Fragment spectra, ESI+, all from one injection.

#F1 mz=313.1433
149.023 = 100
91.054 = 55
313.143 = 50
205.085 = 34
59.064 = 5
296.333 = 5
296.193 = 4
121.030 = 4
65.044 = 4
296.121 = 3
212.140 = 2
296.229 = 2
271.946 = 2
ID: [M+H]+ of C19H20O4; probably Benzyl butyl phthalate, CCCCOC(=O)c1ccccc1C(=O)OCc1ccccc1 or a near isomer. Class: Benzene and substituted derivatives. It comes off at 2.9 min.
Candidates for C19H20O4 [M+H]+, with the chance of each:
44% Benzyl butyl phthalate, CCCCOC(=O)c1ccccc1C(=O)OCc1ccccc1
56% not listed
Fragment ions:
313.143: C19H21O4+ (precursor)
205.085: C12H13O3+
149.023: C8H5O3+
91.054: C7H7+

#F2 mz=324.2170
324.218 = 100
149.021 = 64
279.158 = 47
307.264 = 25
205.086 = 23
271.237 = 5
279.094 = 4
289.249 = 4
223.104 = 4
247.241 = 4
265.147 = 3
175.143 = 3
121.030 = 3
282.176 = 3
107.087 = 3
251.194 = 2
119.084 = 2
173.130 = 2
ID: Tentative composition C18H30NO4+. A better scan would help confirm this. It comes off at 2.9 min.

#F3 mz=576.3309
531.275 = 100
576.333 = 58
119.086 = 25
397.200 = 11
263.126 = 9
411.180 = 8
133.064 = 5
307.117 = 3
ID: Precursor loses C2H7N to 531.275. Low-mass fragments fit 119.086 C9H11+. It comes off at 2.8 min.

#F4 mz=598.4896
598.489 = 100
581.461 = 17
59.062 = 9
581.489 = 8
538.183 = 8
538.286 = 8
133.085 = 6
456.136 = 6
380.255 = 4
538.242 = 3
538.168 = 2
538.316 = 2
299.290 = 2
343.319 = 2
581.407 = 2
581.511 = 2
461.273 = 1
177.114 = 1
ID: Composition C31H68NO9+; not identified further. A better scan would help confirm this. It comes off at 3.0 min.

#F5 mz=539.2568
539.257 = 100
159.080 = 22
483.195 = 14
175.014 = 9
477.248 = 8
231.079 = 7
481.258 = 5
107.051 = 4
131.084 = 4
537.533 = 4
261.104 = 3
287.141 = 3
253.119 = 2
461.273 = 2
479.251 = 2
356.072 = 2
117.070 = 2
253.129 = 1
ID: Precursor loses C4H8 to 483.195. Low-mass fragments fit 117.070 C9H9+. It comes off at 3.0 min.

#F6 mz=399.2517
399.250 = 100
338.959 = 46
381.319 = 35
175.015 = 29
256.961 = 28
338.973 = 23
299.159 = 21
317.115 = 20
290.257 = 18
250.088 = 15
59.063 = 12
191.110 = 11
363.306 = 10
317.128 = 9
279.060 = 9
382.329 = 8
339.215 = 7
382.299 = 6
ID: Tentative composition C18H40O7P+. It comes off at 3.0 min.

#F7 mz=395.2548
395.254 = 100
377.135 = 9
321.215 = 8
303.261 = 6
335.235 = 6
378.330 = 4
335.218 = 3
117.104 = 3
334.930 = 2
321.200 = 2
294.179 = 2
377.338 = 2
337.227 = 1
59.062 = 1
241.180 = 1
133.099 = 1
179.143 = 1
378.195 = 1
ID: Precursor loses C2H4O2 to 335.235. It comes off at 3.0 min.

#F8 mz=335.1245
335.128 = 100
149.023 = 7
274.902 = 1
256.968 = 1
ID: Tentative composition C19H20NaO4+. A better scan would help confirm this. It comes off at 3.0 min.
Fragment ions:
335.128: C19H20NaO4+ (precursor)
149.023: C8H5O3+

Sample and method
This injection: run type: pooled QC; method: positive mode QTOF lipidomics
Project: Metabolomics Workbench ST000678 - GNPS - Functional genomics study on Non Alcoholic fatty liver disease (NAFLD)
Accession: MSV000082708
